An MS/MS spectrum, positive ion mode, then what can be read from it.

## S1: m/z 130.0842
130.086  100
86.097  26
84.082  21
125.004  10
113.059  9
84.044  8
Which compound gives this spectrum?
Peaks explained: 86.097 C5H12N+, 84.082 C5H10N+, 84.044 C4H6NO+. Ion C6H12NO2+, likely [M+H]+ of C6H11NO2; structure open. (p = 0.82). Observed at 32 s.
Chance of each structure for C6H11NO2 [M+H]+: cycloleucine, NC1(C(=O)O)CCCC1 11% | other 89%

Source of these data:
Organism or sample type: Homo sapiens
Mass spectrometer: maXis
Study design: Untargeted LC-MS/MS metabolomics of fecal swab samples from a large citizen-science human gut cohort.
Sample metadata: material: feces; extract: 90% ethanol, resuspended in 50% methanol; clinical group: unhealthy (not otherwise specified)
Study: AmericanGut3K dataset
